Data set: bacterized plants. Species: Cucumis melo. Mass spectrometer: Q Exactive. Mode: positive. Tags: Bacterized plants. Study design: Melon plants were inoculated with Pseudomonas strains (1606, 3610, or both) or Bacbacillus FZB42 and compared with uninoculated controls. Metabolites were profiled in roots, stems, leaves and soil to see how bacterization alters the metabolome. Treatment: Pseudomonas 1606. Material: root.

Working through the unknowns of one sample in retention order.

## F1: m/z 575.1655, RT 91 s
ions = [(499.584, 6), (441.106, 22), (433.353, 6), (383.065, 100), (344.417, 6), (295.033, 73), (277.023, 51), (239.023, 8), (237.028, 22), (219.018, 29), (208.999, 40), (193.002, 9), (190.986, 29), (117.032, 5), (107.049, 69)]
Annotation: Ranked ion formulas (unconfirmed): C27H33ClNaO10+ (score 0.19, explains 90%).

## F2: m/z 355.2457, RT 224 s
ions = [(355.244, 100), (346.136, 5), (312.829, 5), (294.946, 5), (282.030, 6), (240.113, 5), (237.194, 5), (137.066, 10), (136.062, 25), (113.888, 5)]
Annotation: Ion formula C18H36NaO5+; adduct and structure open. This ion alone may not settle the call.

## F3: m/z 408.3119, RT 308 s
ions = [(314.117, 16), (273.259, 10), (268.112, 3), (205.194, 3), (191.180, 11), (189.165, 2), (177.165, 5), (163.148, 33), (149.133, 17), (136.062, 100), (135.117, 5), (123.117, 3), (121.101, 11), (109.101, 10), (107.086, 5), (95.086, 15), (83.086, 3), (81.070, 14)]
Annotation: Ion C25H38N5+, likely [M+H]+ of C25H37N5; structure open. (p = 0.86).
Ranked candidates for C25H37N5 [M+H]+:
  C=C1CCC2C(C)(C)CCCC2(C)C1CCC(C)=CCn1cnc2ncnc(N)c21 (in silico): 7%
  CC(C)=CCCC(C)=CCCC(C)=CCCC(C)=CCn1cnc2ncnc(N)c21: 5%
  CC(=CCn1cnc2ncnc(N)c21)CCC1(C)C(C)CCC2(C)C(C)=CCCC21 (in silico): 4%
  CC(=CCn1cnc2ncnc(N)c21)CCC1(C)C2=CCCC(C)(C)C2CCC1C (in silico): 3%
  none of these: 81%
Peak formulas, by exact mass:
  81.070 = C6H9+
  95.086 = C7H11+
  107.086 = C8H11+
  109.101 = C8H13+
  121.101 = C9H13+
  135.117 = C10H15+
  136.062 = C5H6N5+
  149.133 = C11H17+
  163.148 = C12H19+
  177.165 = C13H21+
  191.180 = C14H23+
  273.259 = C20H33+

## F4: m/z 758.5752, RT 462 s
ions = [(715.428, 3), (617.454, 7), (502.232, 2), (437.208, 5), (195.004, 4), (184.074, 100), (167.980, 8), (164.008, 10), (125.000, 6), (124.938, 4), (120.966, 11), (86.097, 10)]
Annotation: Likely the lipid PC 34:2 (C42H80NO8P, [M+H]+). A better scan would help confirm this. (p = 0.90).
Peak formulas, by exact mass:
  86.097 = C5H12N+
  125.000 = C2H6O4P+
  184.074 = C5H15NO4P+
  617.454 = C34H66O7P+
